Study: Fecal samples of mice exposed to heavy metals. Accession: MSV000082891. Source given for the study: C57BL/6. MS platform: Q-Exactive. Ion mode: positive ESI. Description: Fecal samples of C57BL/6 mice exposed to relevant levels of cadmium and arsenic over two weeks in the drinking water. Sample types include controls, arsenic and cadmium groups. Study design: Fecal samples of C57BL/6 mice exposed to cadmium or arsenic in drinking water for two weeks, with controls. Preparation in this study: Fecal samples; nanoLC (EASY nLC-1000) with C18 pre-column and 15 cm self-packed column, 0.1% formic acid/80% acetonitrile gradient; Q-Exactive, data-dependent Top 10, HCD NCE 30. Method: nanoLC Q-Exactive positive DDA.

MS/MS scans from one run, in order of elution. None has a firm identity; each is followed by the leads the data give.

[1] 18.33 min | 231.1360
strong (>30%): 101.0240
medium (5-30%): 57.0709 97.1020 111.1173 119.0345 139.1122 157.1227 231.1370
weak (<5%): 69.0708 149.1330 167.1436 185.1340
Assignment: Composition C13H20NaO2+; not identified further. Another ion of the same compound would help confirm this. Some main peaks are unassigned, so the spectrum may be mixed.

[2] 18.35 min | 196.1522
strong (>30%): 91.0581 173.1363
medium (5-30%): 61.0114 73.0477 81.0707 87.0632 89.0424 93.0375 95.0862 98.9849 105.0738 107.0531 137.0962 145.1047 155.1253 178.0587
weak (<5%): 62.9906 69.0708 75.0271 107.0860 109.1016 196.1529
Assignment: Not annotated.

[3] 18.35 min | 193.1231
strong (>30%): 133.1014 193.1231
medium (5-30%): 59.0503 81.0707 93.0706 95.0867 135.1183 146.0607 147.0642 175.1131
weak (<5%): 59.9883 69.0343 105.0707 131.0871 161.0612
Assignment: C12H17O2+; most likely C12H16O2 as [M+H]+. No structure assigned. Confidence 0.81.
Peaks:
59.0503 C3H7O+
69.0343 C4H5O+
81.0707 C6H9+
93.0706 C7H9+
95.0867 C7H11+ (C5H6O2 lost)
105.0707 C8H9+ (C4H8O2 lost)
131.0871 C10H11+ (C2H6O2 lost)
133.1014 C10H13+ (C2H4O2 lost)
135.1183 C10H15+ (C2H2O2 lost)
175.1131 C12H15O+ (H2O lost)
193.1231 precursor

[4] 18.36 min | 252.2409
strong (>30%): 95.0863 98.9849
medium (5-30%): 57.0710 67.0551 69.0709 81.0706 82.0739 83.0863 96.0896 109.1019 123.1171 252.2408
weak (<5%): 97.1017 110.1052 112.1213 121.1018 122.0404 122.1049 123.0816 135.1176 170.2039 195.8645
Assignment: Tentative composition C17H31O+. What was isolated is the M+1 isotope of that ion.

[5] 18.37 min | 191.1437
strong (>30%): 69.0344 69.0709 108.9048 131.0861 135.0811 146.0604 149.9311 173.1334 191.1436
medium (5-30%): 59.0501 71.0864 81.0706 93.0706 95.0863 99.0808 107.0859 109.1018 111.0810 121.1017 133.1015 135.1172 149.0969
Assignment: Tentative composition C13H19O+. Another ion of the same compound would help confirm this. Confidence 0.89.
Peaks:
59.0501 C3H7O+
69.0344 C4H5O+
69.0709 C5H9+
71.0864 C5H11+
81.0706 C6H9+
93.0706 C7H9+ (C6H10O lost)
95.0863 C7H11+ (C6H8O lost)
99.0808 C6H11O+ (C7H8 lost)
107.0859 C8H11+ (C5H8O lost)
109.1018 C8H13+ (C5H6O lost)
111.0810 C7H11O+ (C6H8 lost)
121.1017 C9H13+ (C4H6O lost)
131.0861 C10H11+ (C3H8O lost)
133.1015 C10H13+ (C3H6O lost)
135.0811 C9H11O+ (C4H8 lost)
135.1172 C10H15+ (C3H4O lost)
149.0969 C10H13O+ (C3H6 lost)
173.1334 C13H17+ (H2O lost)
191.1436 precursor

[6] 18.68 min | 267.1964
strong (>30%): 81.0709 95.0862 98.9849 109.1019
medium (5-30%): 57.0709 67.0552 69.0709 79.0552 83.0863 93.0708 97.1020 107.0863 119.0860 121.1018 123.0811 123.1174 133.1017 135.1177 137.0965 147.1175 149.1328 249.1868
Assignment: Composition C16H27O3+; not identified further. Confidence 0.99.
Peaks:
57.0709 C4H9+
67.0552 C5H7+
69.0709 C5H9+
79.0552 C6H7+
81.0709 C6H9+
83.0863 C6H11+
93.0708 C7H9+
95.0862 C7H11+
97.1020 C7H13+
107.0863 C8H11+
109.1019 C8H13+
119.0860 C9H11+
121.1018 C9H13+
123.0811 C8H11O+
123.1174 C9H15+
133.1017 C10H13+
135.1177 C10H15+
137.0965 C9H13O+
147.1175 C11H15+
149.1328 C11H17+
249.1868 C16H25O2+ (H2O lost)

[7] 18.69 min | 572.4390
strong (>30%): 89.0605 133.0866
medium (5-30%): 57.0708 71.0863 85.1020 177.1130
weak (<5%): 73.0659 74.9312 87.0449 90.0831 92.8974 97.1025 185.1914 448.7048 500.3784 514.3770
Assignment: [M+NH4]+ of C28H58O10; a weak lead is CCCCCCCCCCOCCOCCOCCOCCOCCOCCOCCOCCOCCO or something close to it. Confidence 0.53.
Structure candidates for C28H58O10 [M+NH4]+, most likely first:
CCCCCCCCCCOCCOCCOCCOCCOCCOCCOCCOCCOCCO, p=0.32
CC(C)CCCCCCCOCCOCCOCCOCCOCCOCCOCCOCCOCCO, p=0.04
none of these, p=0.64
Peaks:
57.0708 C4H9+
71.0863 C5H11+
73.0659 C4H9O+
85.1020 C6H13+
89.0605 C4H9O2+
133.0866 C6H13O3+
177.1130 C8H17O4+

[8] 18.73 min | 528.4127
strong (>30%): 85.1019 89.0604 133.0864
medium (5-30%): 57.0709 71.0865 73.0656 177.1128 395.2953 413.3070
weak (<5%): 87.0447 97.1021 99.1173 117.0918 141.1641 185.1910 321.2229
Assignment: [M+NH4]+ of C26H54O9; a weak lead is CCCCCCCCCCOCCOCCOCCOCCOCCOCCOCCOCCO or something close to it. Confidence 0.70.
Structure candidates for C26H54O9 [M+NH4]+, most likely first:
CCCCCCCCCCOCCOCCOCCOCCOCCOCCOCCOCCO, p=0.70
none of these, p=0.30
Peaks:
57.0709 C4H9+
71.0865 C5H11+
73.0656 C4H9O+
85.1019 C6H13+
89.0604 C4H9O2+
133.0864 C6H13O3+
177.1128 C8H17O4+

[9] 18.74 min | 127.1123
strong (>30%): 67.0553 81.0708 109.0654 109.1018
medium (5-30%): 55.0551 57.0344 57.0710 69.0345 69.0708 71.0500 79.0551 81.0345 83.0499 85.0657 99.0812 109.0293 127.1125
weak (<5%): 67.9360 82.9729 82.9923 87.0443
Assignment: C8H15O+; most likely C8H14O as [M+H]+. No structure assigned. Confidence 0.86.
Peaks:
55.0551 C4H7+ (C4H8O lost)
57.0344 C3H5O+ (C5H10 lost)
57.0710 C4H9+ (C4H6O lost)
67.0553 C5H7+ (C3H8O lost)
69.0345 C4H5O+ (C4H10 lost)
69.0708 C5H9+ (C3H6O lost)
71.0500 C4H7O+ (C4H8 lost)
79.0551 C6H7+ (C2H8O lost)
81.0708 C6H9+ (C2H6O lost)
83.0499 C5H7O+ (C3H8 lost)
85.0657 C5H9O+ (C3H6 lost)
99.0812 C6H11O+ (C2H4 lost)
109.1018 C8H13+ (H2O lost)
127.1125 precursor

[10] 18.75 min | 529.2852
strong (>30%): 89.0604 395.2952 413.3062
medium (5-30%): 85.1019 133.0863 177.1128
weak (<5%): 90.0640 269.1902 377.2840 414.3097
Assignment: Composition C27H45O8S+; not identified further.

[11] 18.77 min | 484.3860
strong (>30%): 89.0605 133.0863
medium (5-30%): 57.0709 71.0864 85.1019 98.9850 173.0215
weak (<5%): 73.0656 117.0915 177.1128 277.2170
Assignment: [M+NH4]+ of C24H50O8; a weak lead is CCCCCCCCCCOCCOCCOCCOCCOCCOCCOCCO or something close to it. Likely class: Organooxygen compounds. Confidence 0.65.
Structure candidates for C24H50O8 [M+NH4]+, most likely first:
CCCCCCCCCCOCCOCCOCCOCCOCCOCCOCCO, p=0.65
none of these, p=0.35
Peaks:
57.0709 C4H9+
71.0864 C5H11+
85.1019 C6H13+
89.0605 C4H9O2+
133.0863 C6H13O3+

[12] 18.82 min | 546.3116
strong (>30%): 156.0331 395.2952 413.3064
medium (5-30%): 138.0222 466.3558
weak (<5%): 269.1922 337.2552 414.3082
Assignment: Tentative composition C27H48NO8S+. Another ion of the same compound would help confirm this.

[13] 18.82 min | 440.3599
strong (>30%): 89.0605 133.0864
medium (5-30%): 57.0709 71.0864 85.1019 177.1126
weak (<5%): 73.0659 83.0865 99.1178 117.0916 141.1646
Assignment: [M+NH4]+ of C22H46O7; a weak lead is CCCCCCCCCCOCCOCCOCCOCCOCCOCCO or something close to it. Confidence 0.63.
Structure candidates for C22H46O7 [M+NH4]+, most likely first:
CCCCCCCCCCOCCOCCOCCOCCOCCOCCO, p=0.63
CC(C)CCCCCCCOCCOCCOCCOCCOCCOCCO, p=0.06
none of these, p=0.31
Peaks:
57.0709 C4H9+
71.0864 C5H11+
85.1019 C6H13+
89.0605 C4H9O2+
133.0864 C6H13O3+
177.1126 C8H17O4+

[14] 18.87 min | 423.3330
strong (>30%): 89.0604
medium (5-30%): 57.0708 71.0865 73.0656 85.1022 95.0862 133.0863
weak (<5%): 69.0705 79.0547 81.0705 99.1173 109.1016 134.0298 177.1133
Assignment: [M+H]+ of C22H46O7; a weak lead is CCCCCCCCCCOCCOCCOCCOCCOCCOCCO or something close to it. Likely class: Organooxygen compounds. Confidence 0.59.
Structure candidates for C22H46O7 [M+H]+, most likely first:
CCCCCCCCCCOCCOCCOCCOCCOCCOCCO, p=0.59
none of these, p=0.41
Peaks:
57.0708 C4H9+
71.0865 C5H11+
73.0656 C4H9O+
85.1022 C6H13+
89.0604 C4H9O2+
95.0862 C7H11+
133.0863 C6H13O3+

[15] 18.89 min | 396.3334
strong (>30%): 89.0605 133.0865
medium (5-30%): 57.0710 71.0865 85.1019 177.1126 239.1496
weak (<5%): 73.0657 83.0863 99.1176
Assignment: [M+NH4]+ of C20H42O6; a weak lead is 2-[2-[2-[2-(2-decoxyethoxy)ethoxy]ethoxy]ethoxy]ethanol, CCCCCCCCCCOCCOCCOCCOCCOCCO or something close to it. Likely class: Organooxygen compounds. Confidence 0.52.
Structure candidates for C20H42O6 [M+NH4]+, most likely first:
2-[2-[2-[2-(2-decoxyethoxy)ethoxy]ethoxy]ethoxy]ethanol, CCCCCCCCCCOCCOCCOCCOCCOCCO, p=0.52
CCCCC(C)CCCCOCCOCCOCCOCCOCCO, p=0.06
CCCCCCC(C)CCOCCOCCOCCOCCOCCO, p=0.05
CC(C)CCCCCCCOCCOCCOCCOCCOCCO, p=0.04
CCCCCC(C)CCCOCCOCCOCCOCCOCCO, p=0.04
none of these, p=0.29
Peaks:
57.0710 C4H9+
71.0865 C5H11+
85.1019 C6H13+
89.0605 C4H9O2+
133.0865 C6H13O3+
177.1126 C8H17O4+
239.1496 C10H23O6+

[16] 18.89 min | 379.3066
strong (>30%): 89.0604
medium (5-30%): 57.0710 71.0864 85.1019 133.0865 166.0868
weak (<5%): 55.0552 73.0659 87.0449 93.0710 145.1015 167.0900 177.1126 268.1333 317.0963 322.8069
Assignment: [M+H]+ of C20H42O6; a weak lead is 2-[2-[2-[2-(2-decoxyethoxy)ethoxy]ethoxy]ethoxy]ethanol, CCCCCCCCCCOCCOCCOCCOCCOCCO or something close to it. Likely class: Organooxygen compounds. Confidence 0.60.
Structure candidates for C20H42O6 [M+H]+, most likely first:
2-[2-[2-[2-(2-decoxyethoxy)ethoxy]ethoxy]ethoxy]ethanol, CCCCCCCCCCOCCOCCOCCOCCOCCO, p=0.60
CCCCCCC(C)CCOCCOCCOCCOCCOCCO, p=0.03
none of these, p=0.37
Peaks:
57.0710 C4H9+
71.0864 C5H11+
85.1019 C6H13+
89.0604 C4H9O2+
133.0865 C6H13O3+

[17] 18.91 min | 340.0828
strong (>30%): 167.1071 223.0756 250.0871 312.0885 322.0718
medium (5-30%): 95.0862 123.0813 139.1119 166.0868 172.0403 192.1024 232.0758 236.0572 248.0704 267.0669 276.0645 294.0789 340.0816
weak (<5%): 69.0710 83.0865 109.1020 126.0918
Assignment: C18H14NO6+; most likely C18H13NO6 as [M+H]+. No structure assigned. Confidence 0.83.
Structure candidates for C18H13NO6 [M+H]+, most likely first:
O=C(O)c1ccc2c(c1)C(=O)N(C(Cc1ccccc1)C(=O)O)C2=O, p=0.18
3,4-bis(4-hydroxyphenyl)-1H-pyrrole-2,5-dicarboxylic acid, O=C(O)c1[nH]c(C(=O)O)c(-c2ccc(O)cc2)c1-c1ccc(O)cc1, p=0.10
none of these, p=0.72
Peaks:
172.0403 C10H6NO2+
223.0756 C15H11O2+
232.0758 C16H10NO+
236.0572 C11H10NO5+
250.0871 C16H12NO2+ (C2H2O4 lost)
267.0669 C16H11O4+ (C2H3NO2 lost)
294.0789 C17H12NO4+ (CH2O2 lost)
312.0885 C17H14NO5+ (CO lost)
322.0718 C18H12NO5+ (H2O lost)
340.0816 precursor

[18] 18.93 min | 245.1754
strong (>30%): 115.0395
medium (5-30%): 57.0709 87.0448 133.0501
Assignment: C13H25O4+; most likely C13H24O4 as [M+H]+. No structure assigned. Likely class: Fatty Acyls. Confidence 0.81.
Peaks:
57.0709 C4H9+
87.0448 C4H7O2+
115.0395 C5H7O3+
133.0501 C5H9O4+

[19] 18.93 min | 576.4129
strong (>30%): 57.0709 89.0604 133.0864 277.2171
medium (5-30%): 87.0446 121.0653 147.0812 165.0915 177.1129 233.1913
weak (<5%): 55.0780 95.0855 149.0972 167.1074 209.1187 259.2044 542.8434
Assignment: [M+NH4]+ of C30H54O9; a weak lead is Anapoe-X-114, CC(C)(C)CC(C)(C)c1ccc(OCCOCCOCCOCCOCCOCCOCCOCCO)cc1 or something close to it. Confidence 0.52.
Structure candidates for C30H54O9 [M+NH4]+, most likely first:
Anapoe-X-114, CC(C)(C)CC(C)(C)c1ccc(OCCOCCOCCOCCOCCOCCOCCOCCO)cc1, p=0.32
CCCCCCCCc1ccc(OCCOCCOCCOCCOCCOCCOCCOCCO)cc1, p=0.11
none of these, p=0.57
Peaks:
57.0709 C4H9+
87.0446 C4H7O2+
89.0604 C4H9O2+
121.0653 C8H9O+
133.0864 C6H13O3+
147.0812 C10H11O+
165.0915 C10H13O2+
177.1129 C8H17O4+
233.1913 C16H25O+
277.2171 C18H29O2+

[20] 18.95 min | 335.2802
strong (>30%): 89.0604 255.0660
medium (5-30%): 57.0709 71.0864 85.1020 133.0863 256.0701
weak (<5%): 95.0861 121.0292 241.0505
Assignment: Composition C18H39O5+; not identified further. Likely class: Organooxygen compounds. Confidence 1.00.
Peaks:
57.0709 C4H9+
71.0864 C5H11+
85.1020 C6H13+

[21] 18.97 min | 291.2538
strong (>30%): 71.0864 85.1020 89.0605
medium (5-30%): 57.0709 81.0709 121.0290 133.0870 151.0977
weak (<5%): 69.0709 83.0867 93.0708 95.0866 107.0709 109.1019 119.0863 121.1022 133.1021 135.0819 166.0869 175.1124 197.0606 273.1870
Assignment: [M+H]+ of C16H34O4; a weak lead is 2-[2-(2-decoxyethoxy)ethoxy]ethanol, CCCCCCCCCCOCCOCCOCCO or something close to it. Confidence 0.51.
Structure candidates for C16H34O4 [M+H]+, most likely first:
2-[2-(2-decoxyethoxy)ethoxy]ethanol, CCCCCCCCCCOCCOCCOCCO, p=0.32
2-[2-(2-decan-2-yloxyethoxy)ethoxy]ethanol, CCCCCCCCC(C)OCCOCCOCCO, p=0.04
none of these, p=0.64
Peaks:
57.0709 C4H9+
71.0864 C5H11+
81.0709 C6H9+
85.1020 C6H13+
95.0866 C7H11+
151.0977 C6H15O4+

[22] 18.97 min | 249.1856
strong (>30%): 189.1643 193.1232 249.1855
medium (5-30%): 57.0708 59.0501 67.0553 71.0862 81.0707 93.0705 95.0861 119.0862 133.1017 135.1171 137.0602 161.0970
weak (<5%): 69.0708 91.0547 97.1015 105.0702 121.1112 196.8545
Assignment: C16H25O2+; most likely C16H24O2 as [M+H]+. No structure assigned. Confidence 0.84.
Peaks:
57.0708 C4H9+
59.0501 C3H7O+
67.0553 C5H7+
69.0708 C5H9+
71.0862 C5H11+
81.0707 C6H9+
91.0547 C7H7+
93.0705 C7H9+
95.0861 C7H11+
97.1015 C7H13+
105.0702 C8H9+
119.0862 C9H11+
133.1017 C10H13+
135.1171 C10H15+
137.0602 C8H9O2+
161.0970 C11H13O+ (C5H12O lost)
189.1643 C14H21+ (C2H4O2 lost)
193.1232 C12H17O2+ (C4H8 lost)
249.1855 precursor
